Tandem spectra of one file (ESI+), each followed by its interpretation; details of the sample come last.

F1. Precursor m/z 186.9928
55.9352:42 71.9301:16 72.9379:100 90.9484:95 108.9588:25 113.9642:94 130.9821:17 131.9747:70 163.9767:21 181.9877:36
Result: Reads as inorganic or metal-containing ion. Elutes at 38 s.

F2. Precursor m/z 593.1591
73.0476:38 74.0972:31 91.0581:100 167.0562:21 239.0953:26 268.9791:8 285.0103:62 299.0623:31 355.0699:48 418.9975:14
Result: Reads as siloxane background ion. Elutes at 42 s.

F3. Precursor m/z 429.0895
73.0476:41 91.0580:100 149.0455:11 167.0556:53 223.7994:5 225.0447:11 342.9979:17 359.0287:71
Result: Reads as siloxane background ion. Elutes at 44 s.

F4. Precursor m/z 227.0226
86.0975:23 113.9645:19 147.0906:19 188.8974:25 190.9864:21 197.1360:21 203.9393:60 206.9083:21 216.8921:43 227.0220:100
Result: Reads as inorganic or metal-containing ion. Elutes at 45 s.

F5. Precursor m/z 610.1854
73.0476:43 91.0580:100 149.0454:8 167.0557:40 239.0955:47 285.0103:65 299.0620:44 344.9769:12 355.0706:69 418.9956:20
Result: Reads as siloxane background ion. Elutes at 45 s.

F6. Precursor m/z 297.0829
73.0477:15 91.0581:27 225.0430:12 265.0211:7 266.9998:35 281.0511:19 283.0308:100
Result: Probably not a sample metabolite as such: iron adduct ion, FeC10H25O4S+. Elutes at 46 s.

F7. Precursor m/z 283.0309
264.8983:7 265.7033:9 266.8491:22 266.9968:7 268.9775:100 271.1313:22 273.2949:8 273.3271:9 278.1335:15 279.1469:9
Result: Reads as inorganic or metal-containing ion. Elutes at 47 s.

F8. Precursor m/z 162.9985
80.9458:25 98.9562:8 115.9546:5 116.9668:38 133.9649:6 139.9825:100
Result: Reads as inorganic or metal-containing ion. Elutes at 48 s.

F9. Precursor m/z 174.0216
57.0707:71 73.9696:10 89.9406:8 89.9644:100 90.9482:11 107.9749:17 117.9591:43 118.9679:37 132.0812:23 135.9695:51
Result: Reads as inorganic or metal-containing ion. Elutes at 48 s.

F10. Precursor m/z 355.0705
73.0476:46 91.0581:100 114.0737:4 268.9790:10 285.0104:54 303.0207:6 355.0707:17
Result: Reads as siloxane background ion. Elutes at 49 s.

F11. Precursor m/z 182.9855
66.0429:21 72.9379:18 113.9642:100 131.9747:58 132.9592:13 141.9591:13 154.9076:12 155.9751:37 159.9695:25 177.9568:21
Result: Reads as inorganic or metal-containing ion. Elutes at 54 s.

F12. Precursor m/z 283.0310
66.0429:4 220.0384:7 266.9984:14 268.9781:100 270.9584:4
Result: Reads as inorganic or metal-containing ion. Elutes at 69 s.

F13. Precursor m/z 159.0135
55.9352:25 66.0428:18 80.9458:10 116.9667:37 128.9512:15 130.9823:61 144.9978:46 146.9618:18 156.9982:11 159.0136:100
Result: Reads as inorganic or metal-containing ion. Elutes at 69 s.

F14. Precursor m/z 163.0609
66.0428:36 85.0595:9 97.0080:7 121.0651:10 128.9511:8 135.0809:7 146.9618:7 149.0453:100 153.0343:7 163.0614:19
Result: Reads as siloxane background ion. Elutes at 70 s.

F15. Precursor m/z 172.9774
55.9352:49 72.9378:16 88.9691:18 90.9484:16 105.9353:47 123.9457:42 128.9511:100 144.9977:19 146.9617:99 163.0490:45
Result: Reads as inorganic or metal-containing ion. Elutes at 71 s.

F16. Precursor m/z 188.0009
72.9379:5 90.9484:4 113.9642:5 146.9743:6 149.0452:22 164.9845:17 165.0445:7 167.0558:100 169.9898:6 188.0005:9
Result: Reads as siloxane background ion. Elutes at 78 s.

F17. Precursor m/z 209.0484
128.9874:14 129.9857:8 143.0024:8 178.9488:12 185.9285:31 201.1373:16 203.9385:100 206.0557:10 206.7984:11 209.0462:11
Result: Reads as inorganic or metal-containing ion. A better scan would help confirm this. Elutes at 78 s.

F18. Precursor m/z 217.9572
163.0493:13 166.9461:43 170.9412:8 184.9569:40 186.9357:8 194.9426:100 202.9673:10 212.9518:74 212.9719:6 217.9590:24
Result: Reads as inorganic or metal-containing ion. Elutes at 81 s.

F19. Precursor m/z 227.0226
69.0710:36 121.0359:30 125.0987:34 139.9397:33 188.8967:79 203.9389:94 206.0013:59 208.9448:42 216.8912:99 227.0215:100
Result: Reads as inorganic or metal-containing ion. Elutes at 82 s.

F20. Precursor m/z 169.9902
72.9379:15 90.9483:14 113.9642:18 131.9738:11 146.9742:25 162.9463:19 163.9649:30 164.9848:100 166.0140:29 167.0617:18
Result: Reads as inorganic or metal-containing ion. Elutes at 82 s.

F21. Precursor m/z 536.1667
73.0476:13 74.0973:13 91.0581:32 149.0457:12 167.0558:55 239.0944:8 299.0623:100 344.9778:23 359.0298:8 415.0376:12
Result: Reads as siloxane background ion. Elutes at 83 s.

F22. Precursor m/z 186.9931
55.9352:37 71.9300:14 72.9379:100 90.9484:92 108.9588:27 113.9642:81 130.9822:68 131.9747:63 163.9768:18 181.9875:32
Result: Reads as inorganic or metal-containing ion. Elutes at 84 s.

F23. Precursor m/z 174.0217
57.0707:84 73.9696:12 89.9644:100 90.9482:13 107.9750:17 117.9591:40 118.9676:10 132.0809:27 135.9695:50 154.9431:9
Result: Reads as inorganic or metal-containing ion. Elutes at 93 s.

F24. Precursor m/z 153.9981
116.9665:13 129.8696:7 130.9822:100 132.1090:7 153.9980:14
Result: Reads as inorganic or metal-containing ion. Elutes at 95 s.

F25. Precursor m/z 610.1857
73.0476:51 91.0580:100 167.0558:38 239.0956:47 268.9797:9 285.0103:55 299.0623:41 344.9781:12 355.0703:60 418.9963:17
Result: Reads as siloxane background ion. Elutes at 97 s.

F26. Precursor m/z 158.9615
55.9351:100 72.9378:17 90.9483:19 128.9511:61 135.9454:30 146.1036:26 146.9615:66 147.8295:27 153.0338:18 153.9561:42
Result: Reads as inorganic or metal-containing ion. Elutes at 103 s.

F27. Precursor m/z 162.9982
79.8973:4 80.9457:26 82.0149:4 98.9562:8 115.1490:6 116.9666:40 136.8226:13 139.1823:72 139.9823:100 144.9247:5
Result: Reads as inorganic or metal-containing ion. Elutes at 103 s.

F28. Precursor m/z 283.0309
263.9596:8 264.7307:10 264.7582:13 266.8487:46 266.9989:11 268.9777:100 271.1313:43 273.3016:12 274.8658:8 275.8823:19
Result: Reads as inorganic or metal-containing ion. Elutes at 104 s.

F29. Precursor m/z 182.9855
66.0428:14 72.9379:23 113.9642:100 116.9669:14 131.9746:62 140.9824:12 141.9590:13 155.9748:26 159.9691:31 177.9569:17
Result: Reads as inorganic or metal-containing ion. Elutes at 107 s.

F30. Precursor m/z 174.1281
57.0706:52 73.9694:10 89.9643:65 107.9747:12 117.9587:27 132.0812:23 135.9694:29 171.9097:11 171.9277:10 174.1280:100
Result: Composition C12H16N+; not identified further. A better scan would help confirm this. Elutes at 107 s.

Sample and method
Mass spectrometer: Q Exactive HF
Run type: standard
Title: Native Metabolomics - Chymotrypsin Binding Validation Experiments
